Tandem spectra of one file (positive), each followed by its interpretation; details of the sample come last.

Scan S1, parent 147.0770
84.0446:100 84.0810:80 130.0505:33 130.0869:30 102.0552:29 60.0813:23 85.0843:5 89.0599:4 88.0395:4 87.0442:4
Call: [M+H]+ of C5H10N2O3, probably Glutamine, NC(=O)CCC(N)C(=O)O. Estimated probability 0.87. RT 0.3 min.
Peaks: 130.0505: C5H8NO3+ | 102.0552: C4H8NO2+ | 89.0599: C4H9O2+ | 84.0446: C4H6NO+ | 60.0813: C3H10N+
Structure candidates for C5H10N2O3 [M+H]+, most likely first: Glutamine, NC(=O)CCC(N)C(=O)O: 87% | none of these: 13%

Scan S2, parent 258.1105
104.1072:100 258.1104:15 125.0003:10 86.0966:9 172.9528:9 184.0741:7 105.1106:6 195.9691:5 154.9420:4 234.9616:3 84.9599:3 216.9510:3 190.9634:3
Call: By mass alone: 104.1072 C5H14NO+, 86.0966 C5H12N+. Candidate ion formulas, none certain: C8H21NO6P+, score 0.44. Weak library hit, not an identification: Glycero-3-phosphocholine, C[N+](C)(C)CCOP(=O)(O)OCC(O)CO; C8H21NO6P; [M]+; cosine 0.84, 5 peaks. RT 0.3 min.

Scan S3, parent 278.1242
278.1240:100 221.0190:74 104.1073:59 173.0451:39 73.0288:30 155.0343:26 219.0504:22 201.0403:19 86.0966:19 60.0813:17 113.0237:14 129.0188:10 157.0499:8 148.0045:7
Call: Composition C11H20NO7+; not identified further. Estimated probability 0.91. RT 0.4 min.
Peaks: 278.1240: precursor | 219.0504: C8H11O7+ | 201.0403: C8H9O6+ | 173.0451: C7H9O5+ | 157.0499: C7H9O4+ | 129.0188: C5H5O4+ | 113.0237: C5H5O3+ | 104.1073: C5H14NO+ | 86.0966: C5H12N+ | 73.0288: C3H5O2+ | 60.0813: C3H10N+
Structure candidates for C11H20NO7 [M]+, most likely first: C[N+](C)(C)CCOC(=O)CC(O)(CC(=O)O)C(=O)O: 30% | C[N+](C)(C)CCOC(=O)C(O)(CC(=O)O)CC(=O)O: 26% | C[N+](C)(C)CCOC(=O)CC(C(=O)O)C(O)C(=O)O: 6% | C[N+](C)(C)CCOC(=O)C(O)C(CC(=O)O)C(=O)O: 5% | none of these: 33%

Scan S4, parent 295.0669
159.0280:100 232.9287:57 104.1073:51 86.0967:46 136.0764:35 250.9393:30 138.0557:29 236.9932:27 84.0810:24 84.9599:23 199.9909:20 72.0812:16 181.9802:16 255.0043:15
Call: By mass alone: 138.0557 C7H8NO2+, 86.0967 C5H12N+, 84.0810 C5H10N+, 72.0812 C4H10N+. No formula scored well. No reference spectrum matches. RT 0.4 min.

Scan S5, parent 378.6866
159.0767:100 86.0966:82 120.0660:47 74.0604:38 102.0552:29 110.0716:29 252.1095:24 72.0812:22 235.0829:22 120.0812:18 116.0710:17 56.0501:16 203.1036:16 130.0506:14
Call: By mass alone: 159.0767 C6H11N2O3+, 130.0506 C5H8NO3+, 120.0812 C8H10N+, 120.0660 C4H10NO3+, 116.0710 C5H10NO2+, 110.0716 C5H8N3+, 102.0552 C4H8NO2+, 86.0966 C5H12N+, 74.0604 C3H8NO+, 72.0812 C4H10N+, 56.0501 C3H6N+. No formula scored well. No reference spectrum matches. RT 0.6 min.

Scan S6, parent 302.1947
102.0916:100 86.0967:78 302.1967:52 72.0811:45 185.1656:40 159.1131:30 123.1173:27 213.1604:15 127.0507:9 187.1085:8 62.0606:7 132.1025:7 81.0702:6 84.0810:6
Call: Likely formula C15H27NO5 ([M+H]+, ion C15H28NO5+). Estimated probability 0.70. RT 0.8 min.
Peaks: 302.1967: precursor | 132.1025: C6H14NO2+ | 123.1173: C9H15+ | 102.0916: C5H12NO+ | 86.0967: C5H12N+ | 84.0810: C5H10N+ | 81.0702: C6H9+ | 72.0811: C4H10N+ | 62.0606: C2H8NO+

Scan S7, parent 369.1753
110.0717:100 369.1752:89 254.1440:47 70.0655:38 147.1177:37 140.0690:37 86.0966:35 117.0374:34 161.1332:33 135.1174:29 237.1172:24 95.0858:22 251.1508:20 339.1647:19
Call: Likely formula C14H26N4O6 ([M+Na]+, ion C14H26N4NaO6+). This ion alone may not settle the call. Estimated probability 0.77. RT 0.9 min.
Peaks: 369.1752: precursor | 339.1647: C13H24N4NaO5+ | 251.1508: C12H19N4O2+ | 161.1332: C12H17+ | 147.1177: C11H15+ | 140.0690: C5H11NNaO2+ | 135.1174: C10H15+ | 110.0717: C5H8N3+ | 95.0858: C7H11+ | 86.0966: C5H12N+ | 70.0655: C4H8N+

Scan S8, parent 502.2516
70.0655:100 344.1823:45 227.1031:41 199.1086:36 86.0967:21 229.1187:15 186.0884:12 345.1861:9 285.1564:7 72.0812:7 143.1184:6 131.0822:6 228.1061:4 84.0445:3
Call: Likely formula C21H35N5O9 ([M+H]+, ion C21H36N5O9+). Estimated probability 0.76. RT 1.3 min.
Peaks: 344.1823: C15H26N3O6+ | 229.1187: C10H17N2O4+ | 227.1031: C10H15N2O4+ | 199.1086: C9H15N2O3+ | 186.0884: C7H12N3O3+ | 143.1184: C7H15N2O+ | 131.0822: C5H11N2O2+ | 86.0967: C5H12N+ | 72.0812: C4H10N+ | 70.0655: C4H8N+

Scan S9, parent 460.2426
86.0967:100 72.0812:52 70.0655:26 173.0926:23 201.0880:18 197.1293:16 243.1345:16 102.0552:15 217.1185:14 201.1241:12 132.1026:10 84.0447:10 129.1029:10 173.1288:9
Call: Likely formula C19H33N5O8 ([M+H]+, ion C19H34N5O8+). Estimated probability 0.86. RT 1.5 min.
Peaks: 243.1345: C11H19N2O4+ | 217.1185: C9H17N2O4+ | 201.1241: C9H17N2O3+ | 201.0880: C8H13N2O4+ | 197.1293: C10H17N2O2+ | 173.1288: C8H17N2O2+ | 173.0926: C7H13N2O3+ | 132.1026: C6H14NO2+ | 129.1029: C6H13N2O+ | 102.0552: C4H8NO2+ | 86.0967: C5H12N+ | 84.0447: C4H6NO+ | 72.0812: C4H10N+ | 70.0655: C4H8N+

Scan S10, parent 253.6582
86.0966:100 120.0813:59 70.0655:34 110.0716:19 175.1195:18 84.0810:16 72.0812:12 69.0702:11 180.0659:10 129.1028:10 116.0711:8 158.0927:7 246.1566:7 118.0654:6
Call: No formula scored well. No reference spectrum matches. RT 1.5 min.

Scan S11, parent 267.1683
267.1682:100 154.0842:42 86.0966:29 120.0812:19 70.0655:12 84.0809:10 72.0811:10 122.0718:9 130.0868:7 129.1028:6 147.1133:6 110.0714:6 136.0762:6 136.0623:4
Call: [M+Na]+ of C12H24N2O3; a weak lead is Leucylleucine, CC(C)CC(N)C(=O)NC(CC(C)C)C(=O)O or something close to it. Estimated probability 0.57. RT 1.6 min.
Peaks: 267.1682: precursor | 154.0842: C6H13NNaO2+ | 147.1133: C6H15N2O2+ | 136.0762: C8H10NO+ | 130.0868: C6H12NO2+ | 129.1028: C6H13N2O+ | 120.0812: C8H10N+ | 86.0966: C5H12N+ | 84.0809: C5H10N+ | 72.0811: C4H10N+ | 70.0655: C4H8N+
Structure candidates for C12H24N2O3 [M+Na]+, most likely first: Isoleucylisoleucine, CCC(C)C(N)C(=O)NC(C(=O)O)C(C)CC: 6% | H-Ile-Leu-OH, CCC(C)C(N)C(=O)NC(CC(C)C)C(=O)O: 4% | Leucylleucine, CC(C)CC(N)C(=O)NC(CC(C)C)C(=O)O: 4% | none of these: 86%

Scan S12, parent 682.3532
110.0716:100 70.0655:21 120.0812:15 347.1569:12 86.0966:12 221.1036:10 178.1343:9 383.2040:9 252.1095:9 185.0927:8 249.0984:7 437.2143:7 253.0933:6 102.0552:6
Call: Likely formula C29H47N9O10 ([M+H]+, ion C29H48N9O10+). A better scan would help confirm this. Estimated probability 0.83. RT 1.7 min.
Peaks: 185.0927: C8H13N2O3+ | 178.1343: C10H16N3+ | 120.0812: C8H10N+ | 110.0716: C5H8N3+ | 102.0552: C4H8NO2+ | 86.0966: C5H12N+ | 70.0655: C4H8N+

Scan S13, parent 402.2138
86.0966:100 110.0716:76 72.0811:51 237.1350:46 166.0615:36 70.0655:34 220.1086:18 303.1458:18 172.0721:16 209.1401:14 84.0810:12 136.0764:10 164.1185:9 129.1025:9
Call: By mass alone: 172.0721 C6H10N3O3+, 164.1185 C9H14N3+, 136.0764 C8H10NO+, 129.1025 C6H13N2O+, 110.0716 C5H8N3+, 86.0966 C5H12N+, 84.0810 C5H10N+, 72.0811 C4H10N+, 70.0655 C4H8N+. Candidate ion formulas, none certain: C20H28N5O4+, score 0.34. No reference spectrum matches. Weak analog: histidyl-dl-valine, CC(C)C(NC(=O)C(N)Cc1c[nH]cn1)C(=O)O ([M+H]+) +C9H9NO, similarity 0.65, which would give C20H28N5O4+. RT 1.8 min.

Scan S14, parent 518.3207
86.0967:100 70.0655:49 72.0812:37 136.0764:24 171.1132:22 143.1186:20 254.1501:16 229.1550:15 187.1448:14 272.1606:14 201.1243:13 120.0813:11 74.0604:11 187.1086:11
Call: Tentative composition C23H44N5O8+. Estimated probability 0.52. RT 2.0 min.
Peaks: 272.1606: C12H22N3O4+ | 254.1501: C12H20N3O3+ | 229.1550: C11H21N2O3+ | 201.1243: C9H17N2O3+ | 187.1448: C9H19N2O2+ | 187.1086: C8H15N2O3+ | 171.1132: C8H15N2O2+ | 143.1186: C7H15N2O+ | 136.0764: C8H10NO+ | 120.0813: C8H10N+ | 86.0967: C5H12N+ | 74.0604: C3H8NO+ | 72.0812: C4H10N+ | 70.0655: C4H8N+

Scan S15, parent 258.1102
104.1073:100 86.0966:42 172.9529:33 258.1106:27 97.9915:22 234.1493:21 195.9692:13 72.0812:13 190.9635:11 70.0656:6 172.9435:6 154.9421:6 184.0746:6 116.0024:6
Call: Tentative composition C8H21NO6P+. Estimated probability 0.89. RT 2.1 min.
Peaks: 258.1106: precursor | 184.0746: C5H15NO4P+ | 104.1073: C5H14NO+ | 86.0966: C5H12N+ | 72.0812: C4H10N+ | 70.0656: C4H8N+

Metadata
Organism or sample type: Mus musculus
Mass spectrometer: Q-Exactive
Preparation in this study: Fecal extracts analysed on Vanquish UHPLC with Q Exactive MS, Kinetex C18 column (50x2 mm, 1.7 um); features detected with MZmine 4.2 and feature-based molecular networking.
Sample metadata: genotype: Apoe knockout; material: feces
Study: ApoEKO IHC mousegut
